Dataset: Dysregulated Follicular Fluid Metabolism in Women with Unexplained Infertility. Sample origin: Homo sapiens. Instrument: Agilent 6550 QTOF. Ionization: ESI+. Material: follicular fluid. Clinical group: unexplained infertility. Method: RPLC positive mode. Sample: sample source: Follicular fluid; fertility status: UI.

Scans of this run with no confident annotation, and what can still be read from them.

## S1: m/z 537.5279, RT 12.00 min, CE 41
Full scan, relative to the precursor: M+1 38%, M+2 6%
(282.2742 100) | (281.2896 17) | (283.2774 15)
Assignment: Ion formula C34H69N2O2+; adduct and structure open. A better scan would help confirm this. Much of the strong signal is not assigned to this ion.

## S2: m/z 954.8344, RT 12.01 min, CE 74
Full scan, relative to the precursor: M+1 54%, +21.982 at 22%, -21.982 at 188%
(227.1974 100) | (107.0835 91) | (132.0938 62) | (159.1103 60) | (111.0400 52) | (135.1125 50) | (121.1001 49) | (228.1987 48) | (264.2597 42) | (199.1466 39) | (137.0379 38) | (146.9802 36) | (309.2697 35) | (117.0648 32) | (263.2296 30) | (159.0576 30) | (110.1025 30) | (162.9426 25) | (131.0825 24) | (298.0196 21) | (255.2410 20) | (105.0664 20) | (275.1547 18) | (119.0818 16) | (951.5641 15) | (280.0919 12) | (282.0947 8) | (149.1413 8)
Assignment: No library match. No confident formula. Small ions: 121.1001 C9H13+, 117.0648 C4H9N2O2+.

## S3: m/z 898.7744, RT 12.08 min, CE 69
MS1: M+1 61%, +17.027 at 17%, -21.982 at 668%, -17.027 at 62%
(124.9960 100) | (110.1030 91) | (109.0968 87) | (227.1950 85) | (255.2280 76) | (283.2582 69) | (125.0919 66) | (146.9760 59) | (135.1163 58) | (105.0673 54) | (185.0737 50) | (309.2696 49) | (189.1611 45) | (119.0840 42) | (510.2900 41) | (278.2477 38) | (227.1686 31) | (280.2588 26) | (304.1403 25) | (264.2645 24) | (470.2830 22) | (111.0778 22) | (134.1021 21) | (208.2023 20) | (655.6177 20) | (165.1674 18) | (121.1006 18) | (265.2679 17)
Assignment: Ion formula probably C57H104NO6+. A better scan would help confirm this. Much of the strong signal is not assigned to this ion.

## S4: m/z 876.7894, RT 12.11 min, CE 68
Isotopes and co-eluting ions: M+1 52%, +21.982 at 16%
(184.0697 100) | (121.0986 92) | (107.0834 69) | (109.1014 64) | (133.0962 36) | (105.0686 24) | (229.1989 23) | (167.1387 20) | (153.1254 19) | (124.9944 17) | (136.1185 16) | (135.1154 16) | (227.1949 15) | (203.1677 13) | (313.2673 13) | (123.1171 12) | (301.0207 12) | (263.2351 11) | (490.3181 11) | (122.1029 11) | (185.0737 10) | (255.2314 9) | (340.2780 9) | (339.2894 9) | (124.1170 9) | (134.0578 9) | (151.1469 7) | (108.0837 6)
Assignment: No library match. No confident formula. Small ions: 151.1469 C11H19+, 135.1154 C10H15+, 133.0962 C5H13N2O2+, 105.0686 C8H9+.

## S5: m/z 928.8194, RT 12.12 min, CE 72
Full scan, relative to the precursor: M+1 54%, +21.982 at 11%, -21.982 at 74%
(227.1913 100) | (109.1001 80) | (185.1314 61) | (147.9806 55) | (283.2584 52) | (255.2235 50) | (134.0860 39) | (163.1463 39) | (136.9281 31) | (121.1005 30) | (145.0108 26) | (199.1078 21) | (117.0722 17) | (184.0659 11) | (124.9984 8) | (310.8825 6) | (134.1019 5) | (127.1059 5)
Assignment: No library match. No confident formula. Small ions: 163.1463 C12H19+, 121.1005 C9H13+, 109.1001 C8H13+.

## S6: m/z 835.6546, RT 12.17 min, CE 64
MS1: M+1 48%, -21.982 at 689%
(184.0703 100) | (146.9793 54) | (124.9979 49) | (109.0970 28) | (227.1943 21) | (185.0699 13) = C11H9N2O+ | (104.1054 9) = C5H14NO+ | (162.9431 8) | (228.1981 6) | (255.2225 6) | (404.3116 6) | (129.0688 5) = C10H9+ | (111.0434 5) = C6H7O2+ | (183.9471 5) | (166.0575 4) | (176.9865 4) | (148.1063 3)
Assignment: Ion formula C47H93N2NaO6P+; adduct and structure open. Another ion of the same compound would help confirm this.

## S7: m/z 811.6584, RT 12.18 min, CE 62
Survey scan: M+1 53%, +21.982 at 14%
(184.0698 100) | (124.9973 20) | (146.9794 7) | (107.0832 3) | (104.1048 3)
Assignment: Ion formula probably C47H92N2O6P+. A better scan would help confirm this.

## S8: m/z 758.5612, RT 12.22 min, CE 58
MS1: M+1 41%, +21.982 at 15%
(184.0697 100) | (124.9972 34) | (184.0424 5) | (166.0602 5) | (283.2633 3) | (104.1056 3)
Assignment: Ion formula C42H81NO8P+; adduct and structure open. A better scan would help confirm this.
